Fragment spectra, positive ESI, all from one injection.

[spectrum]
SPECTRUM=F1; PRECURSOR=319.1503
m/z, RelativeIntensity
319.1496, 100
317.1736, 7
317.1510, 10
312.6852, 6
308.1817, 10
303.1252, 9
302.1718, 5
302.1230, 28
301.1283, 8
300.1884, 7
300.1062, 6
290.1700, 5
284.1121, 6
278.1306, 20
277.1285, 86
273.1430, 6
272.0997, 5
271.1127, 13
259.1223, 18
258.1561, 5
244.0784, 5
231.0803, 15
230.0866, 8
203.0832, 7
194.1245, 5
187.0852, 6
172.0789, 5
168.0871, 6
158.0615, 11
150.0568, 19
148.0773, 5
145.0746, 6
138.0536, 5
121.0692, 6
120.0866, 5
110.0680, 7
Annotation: Neutral losses: NH3 to 302.1230. Ion formula probably C14H19N6O3+. This scan alone may not settle the call. Elutes at 1.7 min.

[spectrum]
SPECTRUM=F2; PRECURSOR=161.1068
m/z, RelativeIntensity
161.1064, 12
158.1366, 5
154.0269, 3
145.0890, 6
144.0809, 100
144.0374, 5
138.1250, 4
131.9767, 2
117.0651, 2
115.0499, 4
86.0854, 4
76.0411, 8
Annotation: Neutral losses: NH3 to 144.0809. [M+H]+ of C10H12N2; best candidate, uncertain: Tryptamine, NCCc1c[nH]c2ccccc12. This scan alone may not settle the call. (p = 0.64). Elutes at 1.6 min.
Ranked candidates for C10H12N2 [M+H]+: Tryptamine, NCCc1c[nH]c2ccccc12, p=0.64 | other, p=0.36

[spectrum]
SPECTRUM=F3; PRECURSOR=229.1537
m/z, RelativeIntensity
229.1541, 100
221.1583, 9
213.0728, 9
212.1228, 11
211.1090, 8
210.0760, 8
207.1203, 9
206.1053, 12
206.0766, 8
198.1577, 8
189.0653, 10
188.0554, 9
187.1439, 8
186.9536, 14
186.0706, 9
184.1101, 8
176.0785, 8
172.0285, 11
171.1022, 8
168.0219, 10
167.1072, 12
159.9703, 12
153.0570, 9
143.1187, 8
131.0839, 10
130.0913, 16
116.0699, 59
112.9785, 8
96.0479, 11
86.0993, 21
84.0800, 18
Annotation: Neutral losses: C2H2O to 187.1439. Ion formula probably C11H21N2O3+. Elutes at 1.5 min.

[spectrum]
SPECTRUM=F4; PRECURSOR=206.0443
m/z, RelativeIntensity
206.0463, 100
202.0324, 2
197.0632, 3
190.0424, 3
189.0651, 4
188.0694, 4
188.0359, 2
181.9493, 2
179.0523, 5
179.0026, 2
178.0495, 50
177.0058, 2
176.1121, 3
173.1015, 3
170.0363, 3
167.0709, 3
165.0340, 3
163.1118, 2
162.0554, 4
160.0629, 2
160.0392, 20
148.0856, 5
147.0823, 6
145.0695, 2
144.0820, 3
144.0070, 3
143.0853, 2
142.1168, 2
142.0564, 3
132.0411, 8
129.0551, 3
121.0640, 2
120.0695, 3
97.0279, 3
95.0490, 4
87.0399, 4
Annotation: Neutral losses: CO to 178.0495, CH2O2 to 160.0392. Formula candidates: C10H8NO4+ (38% of fragment height). The first would be C10H7NO4 as [M+H]+. Assuming C10H8NO4+: assigned ions: 178.0495 C9H8NO3+, 160.0392 C9H6NO2+. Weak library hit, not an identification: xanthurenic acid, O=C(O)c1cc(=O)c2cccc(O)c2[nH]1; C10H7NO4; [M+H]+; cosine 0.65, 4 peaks. Elutes at 1.5 min.

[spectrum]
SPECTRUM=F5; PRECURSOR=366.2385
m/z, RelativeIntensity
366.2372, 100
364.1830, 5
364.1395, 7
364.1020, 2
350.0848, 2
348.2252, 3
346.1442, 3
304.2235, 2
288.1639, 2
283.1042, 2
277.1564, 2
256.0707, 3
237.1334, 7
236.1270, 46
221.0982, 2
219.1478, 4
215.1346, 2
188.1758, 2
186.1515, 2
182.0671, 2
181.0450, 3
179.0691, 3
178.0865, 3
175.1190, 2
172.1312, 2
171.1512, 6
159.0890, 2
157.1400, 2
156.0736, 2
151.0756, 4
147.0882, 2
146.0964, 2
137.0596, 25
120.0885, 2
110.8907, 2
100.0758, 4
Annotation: Peaks explained: 236.1270 C13H18NO3+, 151.0756 C9H11O2+, 137.0596 C8H9O2+, 100.0758 C5H10NO+. Ion formula probably C19H32N3O4+. (p = 0.82). Elutes at 1.6 min.
Ranked candidates for C19H31N3O4 [M+H]+: CCCCNc1cc(OC)c(OC)cc1C(=O)NC(C(N)=O)C(C)CC, p=0.14 | other, p=0.86

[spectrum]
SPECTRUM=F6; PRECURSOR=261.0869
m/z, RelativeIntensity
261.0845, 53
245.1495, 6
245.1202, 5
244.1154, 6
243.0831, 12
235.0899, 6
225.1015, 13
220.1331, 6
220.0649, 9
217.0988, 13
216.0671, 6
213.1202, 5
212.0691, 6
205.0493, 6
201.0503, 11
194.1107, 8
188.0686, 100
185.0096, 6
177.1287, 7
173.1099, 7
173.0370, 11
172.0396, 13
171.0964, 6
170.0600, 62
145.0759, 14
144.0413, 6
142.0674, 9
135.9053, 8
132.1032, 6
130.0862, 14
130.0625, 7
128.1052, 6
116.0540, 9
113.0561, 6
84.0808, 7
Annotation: By mass alone: 145.0759 C9H9N2+. No confident formula. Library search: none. Elutes at 1.7 min.

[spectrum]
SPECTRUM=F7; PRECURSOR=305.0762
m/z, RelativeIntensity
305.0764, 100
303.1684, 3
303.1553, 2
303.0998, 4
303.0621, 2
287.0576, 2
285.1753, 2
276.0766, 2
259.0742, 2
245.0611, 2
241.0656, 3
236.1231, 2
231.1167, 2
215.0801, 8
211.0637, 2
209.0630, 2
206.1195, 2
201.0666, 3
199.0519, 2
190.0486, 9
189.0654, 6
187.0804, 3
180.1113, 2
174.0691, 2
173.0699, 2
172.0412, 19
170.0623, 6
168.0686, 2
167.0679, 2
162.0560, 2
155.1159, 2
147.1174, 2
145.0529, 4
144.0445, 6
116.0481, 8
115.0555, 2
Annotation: Ion formula probably C14H13N2O6+. This spectrum alone may not be enough to confirm it. Elutes at 1.6 min.

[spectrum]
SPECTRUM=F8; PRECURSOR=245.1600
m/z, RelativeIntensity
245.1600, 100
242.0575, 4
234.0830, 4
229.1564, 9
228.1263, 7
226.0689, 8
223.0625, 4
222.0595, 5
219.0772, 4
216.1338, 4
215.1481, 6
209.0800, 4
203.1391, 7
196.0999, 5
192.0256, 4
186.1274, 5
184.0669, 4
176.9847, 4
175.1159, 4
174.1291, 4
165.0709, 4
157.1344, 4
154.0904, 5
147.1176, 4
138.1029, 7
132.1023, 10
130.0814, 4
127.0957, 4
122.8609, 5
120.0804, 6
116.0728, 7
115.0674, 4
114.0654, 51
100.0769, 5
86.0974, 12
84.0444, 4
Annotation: C10H21N4O3+; most likely C10H20N4O3 as [M+H]+. No structure assigned. This scan alone may not settle the call. (p = 0.71). Elutes at 1.5 min.

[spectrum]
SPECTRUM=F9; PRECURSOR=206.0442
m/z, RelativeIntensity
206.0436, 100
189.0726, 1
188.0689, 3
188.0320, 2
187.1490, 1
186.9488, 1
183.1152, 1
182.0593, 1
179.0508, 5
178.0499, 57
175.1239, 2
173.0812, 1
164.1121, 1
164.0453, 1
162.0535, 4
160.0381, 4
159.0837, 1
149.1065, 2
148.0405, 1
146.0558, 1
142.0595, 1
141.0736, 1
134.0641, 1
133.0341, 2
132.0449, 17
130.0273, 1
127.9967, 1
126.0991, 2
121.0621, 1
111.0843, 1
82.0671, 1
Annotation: Neutral losses: CO to 178.0499, C2H2O3 to 132.0449. C10H8NO4+; most likely C10H7NO4 as [M+H]+. No structure assigned. Class: Quinolines and derivatives. This scan alone may not settle the call. (p = 0.92). Elutes at 1.5 min.
Ranked candidates for C10H7NO4 [M+H]+: xanthurenic acid, O=C(O)c1cc(O)c2cccc(O)c2n1, p=0.23 | 6-hydroxykynurenic acid, O=C(O)c1cc(=O)c2cc(O)ccc2[nH]1, p=0.04 | other, p=0.73

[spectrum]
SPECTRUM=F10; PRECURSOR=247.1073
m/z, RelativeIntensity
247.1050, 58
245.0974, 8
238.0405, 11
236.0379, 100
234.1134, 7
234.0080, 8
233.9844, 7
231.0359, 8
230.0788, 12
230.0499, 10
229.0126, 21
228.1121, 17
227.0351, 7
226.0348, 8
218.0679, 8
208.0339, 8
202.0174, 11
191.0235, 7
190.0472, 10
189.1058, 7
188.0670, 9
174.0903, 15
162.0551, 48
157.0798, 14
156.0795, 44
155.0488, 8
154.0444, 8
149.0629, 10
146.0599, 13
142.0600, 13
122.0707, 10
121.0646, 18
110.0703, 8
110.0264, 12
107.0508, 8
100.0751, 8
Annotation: By mass alone: 122.0707 C6H8N3+, 121.0646 C8H9O+. No confident formula. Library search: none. Elutes at 1.6 min.

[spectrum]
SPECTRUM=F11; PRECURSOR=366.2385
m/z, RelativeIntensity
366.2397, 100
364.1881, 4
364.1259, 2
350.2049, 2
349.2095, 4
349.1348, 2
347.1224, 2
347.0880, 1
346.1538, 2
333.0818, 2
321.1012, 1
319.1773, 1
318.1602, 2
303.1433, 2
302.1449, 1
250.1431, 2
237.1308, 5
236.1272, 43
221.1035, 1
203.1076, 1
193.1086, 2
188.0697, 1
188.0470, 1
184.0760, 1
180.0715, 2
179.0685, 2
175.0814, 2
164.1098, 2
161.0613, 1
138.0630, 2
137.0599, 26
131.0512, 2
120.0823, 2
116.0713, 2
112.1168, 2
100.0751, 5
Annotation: Ion formula probably C19H32N3O4+. This scan alone may not settle the call. (p = 0.80). Elutes at 1.6 min.
Ranked candidates for C19H31N3O4 [M+H]+: CCCCNc1cc(OC)c(OC)cc1C(=O)NC(C(N)=O)C(C)CC, p=0.10 | other, p=0.90

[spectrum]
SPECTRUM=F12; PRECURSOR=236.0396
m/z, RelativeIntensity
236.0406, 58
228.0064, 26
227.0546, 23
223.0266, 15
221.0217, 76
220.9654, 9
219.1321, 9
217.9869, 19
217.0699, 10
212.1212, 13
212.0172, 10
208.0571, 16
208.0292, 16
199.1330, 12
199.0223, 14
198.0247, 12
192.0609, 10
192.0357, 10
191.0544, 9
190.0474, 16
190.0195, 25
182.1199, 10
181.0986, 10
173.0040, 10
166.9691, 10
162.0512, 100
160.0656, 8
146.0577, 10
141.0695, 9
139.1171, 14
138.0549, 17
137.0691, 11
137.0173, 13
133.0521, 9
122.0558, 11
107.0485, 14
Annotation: No confident formula. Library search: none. Elutes at 1.7 min.

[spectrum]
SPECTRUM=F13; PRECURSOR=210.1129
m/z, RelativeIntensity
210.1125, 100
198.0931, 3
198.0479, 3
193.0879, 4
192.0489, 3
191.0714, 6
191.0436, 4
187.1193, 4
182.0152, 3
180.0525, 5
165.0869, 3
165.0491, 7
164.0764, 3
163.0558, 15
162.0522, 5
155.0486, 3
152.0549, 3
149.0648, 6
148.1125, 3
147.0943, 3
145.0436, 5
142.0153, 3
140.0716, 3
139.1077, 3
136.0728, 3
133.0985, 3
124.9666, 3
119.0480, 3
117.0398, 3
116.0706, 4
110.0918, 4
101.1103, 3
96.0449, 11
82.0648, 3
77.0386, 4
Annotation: Ion formula probably C11H16NO3+. This scan alone may not settle the call. Elutes at 1.6 min.

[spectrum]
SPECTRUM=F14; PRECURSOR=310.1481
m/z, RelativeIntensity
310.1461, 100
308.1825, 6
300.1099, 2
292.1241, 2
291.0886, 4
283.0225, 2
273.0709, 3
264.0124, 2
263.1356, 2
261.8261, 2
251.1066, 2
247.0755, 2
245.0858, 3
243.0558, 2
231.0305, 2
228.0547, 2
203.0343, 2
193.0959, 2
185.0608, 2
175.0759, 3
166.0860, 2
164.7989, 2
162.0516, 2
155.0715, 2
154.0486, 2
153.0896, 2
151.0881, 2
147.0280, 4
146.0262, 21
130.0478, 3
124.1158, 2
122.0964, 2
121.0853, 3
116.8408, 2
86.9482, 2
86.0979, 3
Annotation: By mass alone: 122.0964 C8H12N+, 121.0853 C5H13O3+. No confident formula. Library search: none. Elutes at 1.7 min.

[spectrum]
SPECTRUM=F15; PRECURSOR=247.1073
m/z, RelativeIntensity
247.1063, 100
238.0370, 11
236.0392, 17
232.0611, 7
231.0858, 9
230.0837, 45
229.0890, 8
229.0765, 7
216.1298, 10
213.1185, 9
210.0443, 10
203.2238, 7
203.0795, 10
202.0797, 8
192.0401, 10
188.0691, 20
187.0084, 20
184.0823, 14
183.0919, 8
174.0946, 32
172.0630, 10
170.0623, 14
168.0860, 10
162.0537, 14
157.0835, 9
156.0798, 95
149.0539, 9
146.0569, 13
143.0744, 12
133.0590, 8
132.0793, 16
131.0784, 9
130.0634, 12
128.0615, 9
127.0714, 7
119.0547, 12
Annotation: Main product ions: 183.0919 C12H11N2+, 156.0798 C11H10N+. The ion is C13H15N2O3+. Elutes at 1.6 min.

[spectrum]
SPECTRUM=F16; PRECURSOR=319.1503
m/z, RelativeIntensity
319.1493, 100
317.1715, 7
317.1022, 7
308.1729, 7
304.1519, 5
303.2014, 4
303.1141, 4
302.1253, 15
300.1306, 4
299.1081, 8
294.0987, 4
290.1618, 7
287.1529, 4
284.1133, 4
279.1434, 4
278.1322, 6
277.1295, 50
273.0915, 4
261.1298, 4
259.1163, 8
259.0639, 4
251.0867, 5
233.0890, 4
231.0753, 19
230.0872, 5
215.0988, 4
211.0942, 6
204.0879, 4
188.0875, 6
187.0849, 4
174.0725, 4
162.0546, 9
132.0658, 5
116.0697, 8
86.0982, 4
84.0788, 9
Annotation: Neutral losses: C5H8 to 251.0867. Ion formula probably C14H19N6O3+. This scan alone may not settle the call. (p = 0.75). Elutes at 1.6 min.

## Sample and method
Source: Mus musculus
Instrument: maXis
Study design: Metabolomics of a mouse model of autism induced by maternal immune stimulation (poly I:C) in pregnant mice, with offspring or dams carrying or not Streptococcus colonization. Many tissues and biofluids (feces, brain, liver, placenta, intestine, serum, urine) were sampled.
Treatment: poly I:C, Streptococcus
Material: feces
Title: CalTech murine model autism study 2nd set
